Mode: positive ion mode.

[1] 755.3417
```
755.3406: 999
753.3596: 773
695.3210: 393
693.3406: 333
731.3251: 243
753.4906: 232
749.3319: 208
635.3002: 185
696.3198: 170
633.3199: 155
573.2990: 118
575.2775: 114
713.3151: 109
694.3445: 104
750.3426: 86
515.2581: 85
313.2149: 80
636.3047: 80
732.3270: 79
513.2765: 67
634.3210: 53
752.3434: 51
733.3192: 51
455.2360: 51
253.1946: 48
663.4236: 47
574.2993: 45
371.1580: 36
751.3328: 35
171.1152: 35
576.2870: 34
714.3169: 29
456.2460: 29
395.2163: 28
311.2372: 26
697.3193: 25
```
Mass differences fit C2H4O2 to 695.3210, C6H12O6 to 575.2775. RT = 7.0 min

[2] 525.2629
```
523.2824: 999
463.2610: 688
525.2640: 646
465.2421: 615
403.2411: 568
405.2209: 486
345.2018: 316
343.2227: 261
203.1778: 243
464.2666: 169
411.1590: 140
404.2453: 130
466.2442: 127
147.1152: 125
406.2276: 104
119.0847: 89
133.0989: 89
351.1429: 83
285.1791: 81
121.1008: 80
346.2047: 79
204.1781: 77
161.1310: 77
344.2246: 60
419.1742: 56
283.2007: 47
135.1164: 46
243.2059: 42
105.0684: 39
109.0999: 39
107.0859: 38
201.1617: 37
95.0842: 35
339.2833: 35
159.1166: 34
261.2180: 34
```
Mass differences fit C2H4O2 to 465.2421, C6H12O6 to 345.2018. Small ions: 121.1008 C9H13+. RT = 7.0 min

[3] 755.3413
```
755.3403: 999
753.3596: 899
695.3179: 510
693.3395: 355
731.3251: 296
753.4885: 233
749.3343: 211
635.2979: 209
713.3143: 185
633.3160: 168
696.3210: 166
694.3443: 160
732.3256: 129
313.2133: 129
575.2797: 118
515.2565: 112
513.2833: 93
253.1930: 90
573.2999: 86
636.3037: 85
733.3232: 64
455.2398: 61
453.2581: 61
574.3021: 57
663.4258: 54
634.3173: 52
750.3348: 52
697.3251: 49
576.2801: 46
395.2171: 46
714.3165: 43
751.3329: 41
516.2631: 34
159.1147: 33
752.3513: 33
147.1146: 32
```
Mass differences fit C2H4O2 to 695.3179, C6H12O6 to 575.2797. RT = 7.0 min

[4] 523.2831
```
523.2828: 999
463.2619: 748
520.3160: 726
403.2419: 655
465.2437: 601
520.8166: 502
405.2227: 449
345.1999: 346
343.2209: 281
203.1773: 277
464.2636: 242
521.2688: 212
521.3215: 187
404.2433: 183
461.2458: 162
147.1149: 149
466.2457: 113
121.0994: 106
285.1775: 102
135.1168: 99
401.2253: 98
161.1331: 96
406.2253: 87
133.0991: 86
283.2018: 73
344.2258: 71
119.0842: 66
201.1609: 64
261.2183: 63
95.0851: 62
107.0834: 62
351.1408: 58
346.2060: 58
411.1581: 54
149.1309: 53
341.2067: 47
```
Mass differences fit C2H4O2 to 463.2619, C6H12O6 to 343.2209. Small ions: 161.1331 C12H17+, 135.1168 C10H15+, 95.0851 C7H11+. RT = 7.0 min

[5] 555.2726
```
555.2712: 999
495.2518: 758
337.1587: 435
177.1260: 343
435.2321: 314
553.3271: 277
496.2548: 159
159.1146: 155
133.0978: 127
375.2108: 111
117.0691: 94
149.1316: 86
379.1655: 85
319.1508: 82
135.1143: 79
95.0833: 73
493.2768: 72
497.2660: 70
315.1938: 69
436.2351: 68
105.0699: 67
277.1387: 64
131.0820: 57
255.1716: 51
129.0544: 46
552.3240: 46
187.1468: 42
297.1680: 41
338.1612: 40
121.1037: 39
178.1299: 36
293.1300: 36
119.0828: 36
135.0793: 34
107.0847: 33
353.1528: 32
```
Mass differences fit C2H4O2 to 495.2518, C6H12O6 to 375.2108. Small ions: 105.0699 C8H9+. RT = 7.1 min

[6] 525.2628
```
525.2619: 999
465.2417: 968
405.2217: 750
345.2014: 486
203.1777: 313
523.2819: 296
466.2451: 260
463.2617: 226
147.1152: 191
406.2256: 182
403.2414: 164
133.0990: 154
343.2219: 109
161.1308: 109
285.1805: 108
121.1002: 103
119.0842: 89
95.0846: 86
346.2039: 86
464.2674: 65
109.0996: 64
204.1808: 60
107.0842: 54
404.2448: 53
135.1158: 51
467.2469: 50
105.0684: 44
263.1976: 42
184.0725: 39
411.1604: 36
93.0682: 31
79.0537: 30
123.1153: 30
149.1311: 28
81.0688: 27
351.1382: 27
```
Mass differences fit C2H4O2 to 465.2417, C6H12O6 to 345.2014. RT = 7.1 min

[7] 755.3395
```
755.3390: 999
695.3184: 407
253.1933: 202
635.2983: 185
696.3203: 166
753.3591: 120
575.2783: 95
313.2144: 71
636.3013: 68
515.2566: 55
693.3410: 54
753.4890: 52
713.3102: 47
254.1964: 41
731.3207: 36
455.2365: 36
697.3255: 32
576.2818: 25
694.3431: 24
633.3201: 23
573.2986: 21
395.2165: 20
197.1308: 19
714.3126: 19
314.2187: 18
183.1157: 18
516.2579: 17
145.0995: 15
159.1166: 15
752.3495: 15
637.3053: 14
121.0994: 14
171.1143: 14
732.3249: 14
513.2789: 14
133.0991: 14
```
Mass differences fit C2H4O2 to 695.3184, C6H12O6 to 575.2783. RT = 7.2 min

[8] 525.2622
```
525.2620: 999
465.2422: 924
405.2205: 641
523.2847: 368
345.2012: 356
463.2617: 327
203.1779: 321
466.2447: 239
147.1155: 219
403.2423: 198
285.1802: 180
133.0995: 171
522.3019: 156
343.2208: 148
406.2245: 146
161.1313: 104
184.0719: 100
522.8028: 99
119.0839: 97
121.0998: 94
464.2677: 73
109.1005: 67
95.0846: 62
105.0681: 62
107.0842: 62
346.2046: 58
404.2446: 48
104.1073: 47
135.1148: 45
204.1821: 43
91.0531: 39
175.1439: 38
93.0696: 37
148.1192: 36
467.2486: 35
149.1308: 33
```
Mass differences fit C2H4O2 to 465.2422, C6H12O6 to 345.2012. Small ions: 104.1073 C5H14NO+. RT = 7.2 min

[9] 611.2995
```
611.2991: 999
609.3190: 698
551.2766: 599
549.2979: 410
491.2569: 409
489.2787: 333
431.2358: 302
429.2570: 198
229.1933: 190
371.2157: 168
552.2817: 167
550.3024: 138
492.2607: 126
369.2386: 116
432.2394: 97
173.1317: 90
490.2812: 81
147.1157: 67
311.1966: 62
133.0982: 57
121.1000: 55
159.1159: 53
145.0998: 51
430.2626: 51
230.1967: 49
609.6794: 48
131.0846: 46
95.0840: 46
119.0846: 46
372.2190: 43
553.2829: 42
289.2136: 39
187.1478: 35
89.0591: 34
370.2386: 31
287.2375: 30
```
Mass differences fit C2H4O2 to 551.2766, C6H12O6 to 431.2358. RT = 7.2 min

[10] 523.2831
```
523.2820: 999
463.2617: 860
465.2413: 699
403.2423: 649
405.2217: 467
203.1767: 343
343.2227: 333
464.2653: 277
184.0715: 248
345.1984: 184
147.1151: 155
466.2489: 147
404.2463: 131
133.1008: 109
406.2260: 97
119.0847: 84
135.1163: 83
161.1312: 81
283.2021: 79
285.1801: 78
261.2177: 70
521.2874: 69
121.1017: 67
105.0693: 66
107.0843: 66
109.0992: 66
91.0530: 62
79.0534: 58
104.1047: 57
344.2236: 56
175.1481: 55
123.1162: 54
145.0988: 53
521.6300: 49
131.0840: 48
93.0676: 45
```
Mass differences fit C2H4O2 to 463.2617. Small ions: 133.1008 C10H13+, 121.1017 C9H13+. RT = 7.2 min

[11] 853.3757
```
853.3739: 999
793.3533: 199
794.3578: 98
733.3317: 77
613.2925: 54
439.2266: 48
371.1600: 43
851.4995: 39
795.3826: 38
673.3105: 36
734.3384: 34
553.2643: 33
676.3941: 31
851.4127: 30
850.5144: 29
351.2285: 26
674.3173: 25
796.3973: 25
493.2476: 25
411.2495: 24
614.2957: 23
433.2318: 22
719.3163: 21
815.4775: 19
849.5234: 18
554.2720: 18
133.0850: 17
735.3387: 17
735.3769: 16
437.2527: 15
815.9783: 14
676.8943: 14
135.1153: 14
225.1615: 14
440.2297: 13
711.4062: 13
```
Mass differences fit C2H4O2 to 793.3533, C6H12O6 to 673.3105. RT = 7.2 min

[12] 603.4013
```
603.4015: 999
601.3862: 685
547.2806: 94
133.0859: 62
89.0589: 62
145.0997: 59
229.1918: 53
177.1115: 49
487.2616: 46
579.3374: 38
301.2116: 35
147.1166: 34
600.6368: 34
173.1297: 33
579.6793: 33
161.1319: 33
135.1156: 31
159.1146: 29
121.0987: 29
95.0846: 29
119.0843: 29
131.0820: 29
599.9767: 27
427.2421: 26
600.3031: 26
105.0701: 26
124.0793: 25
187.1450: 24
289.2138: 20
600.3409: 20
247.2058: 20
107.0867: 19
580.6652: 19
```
Small ions: 147.1166 C11H15+, 89.0589 C4H9O2+. RT = 7.3 min

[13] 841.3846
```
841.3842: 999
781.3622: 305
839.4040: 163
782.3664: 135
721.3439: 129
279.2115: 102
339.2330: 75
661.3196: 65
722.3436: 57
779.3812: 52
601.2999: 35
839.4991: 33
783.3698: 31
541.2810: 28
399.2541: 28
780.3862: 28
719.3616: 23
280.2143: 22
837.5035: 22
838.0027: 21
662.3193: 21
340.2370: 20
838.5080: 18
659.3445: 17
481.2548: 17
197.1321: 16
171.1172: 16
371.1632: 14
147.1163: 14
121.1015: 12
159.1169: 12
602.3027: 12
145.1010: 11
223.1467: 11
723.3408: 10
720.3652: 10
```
Mass differences fit C2H4O2 to 781.3622, C6H12O6 to 661.3196. Small ions: 171.1172 C13H15+. RT = 7.3 min

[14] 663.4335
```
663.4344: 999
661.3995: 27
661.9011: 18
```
Best ion formula, uncertain: C32H64NaO12+. This ion alone may not settle the call. RT = 7.5 min

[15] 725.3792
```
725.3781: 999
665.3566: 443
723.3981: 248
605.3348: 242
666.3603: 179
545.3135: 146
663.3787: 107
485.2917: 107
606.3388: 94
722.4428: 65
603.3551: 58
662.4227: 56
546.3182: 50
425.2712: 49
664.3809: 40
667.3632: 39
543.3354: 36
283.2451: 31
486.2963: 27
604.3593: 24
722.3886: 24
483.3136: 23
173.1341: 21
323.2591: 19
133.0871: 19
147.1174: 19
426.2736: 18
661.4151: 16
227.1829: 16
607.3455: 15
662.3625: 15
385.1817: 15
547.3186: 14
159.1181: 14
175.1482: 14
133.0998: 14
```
Mass differences fit C2H4O2 to 665.3566, C6H12O6 to 545.3135. RT = 7.7 min

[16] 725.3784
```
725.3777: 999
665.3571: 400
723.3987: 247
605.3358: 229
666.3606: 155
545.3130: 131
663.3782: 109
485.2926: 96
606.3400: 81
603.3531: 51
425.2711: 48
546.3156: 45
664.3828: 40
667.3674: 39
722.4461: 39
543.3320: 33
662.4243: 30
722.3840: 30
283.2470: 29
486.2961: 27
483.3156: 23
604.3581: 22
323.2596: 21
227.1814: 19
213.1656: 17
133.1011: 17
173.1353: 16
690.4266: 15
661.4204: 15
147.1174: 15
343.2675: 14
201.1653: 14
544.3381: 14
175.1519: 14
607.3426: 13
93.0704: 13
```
Mass differences fit C2H4O2 to 665.3571, C6H12O6 to 545.3130. RT = 7.7 min

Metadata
Sample origin: Homo sapiens
Acquired on: maXis
Preparation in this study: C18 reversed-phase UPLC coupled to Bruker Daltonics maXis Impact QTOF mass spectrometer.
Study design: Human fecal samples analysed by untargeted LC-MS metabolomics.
Material: feces
Method: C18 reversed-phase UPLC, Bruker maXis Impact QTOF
Data set: ONR - Human- QTOF
Keywords: human, fecal
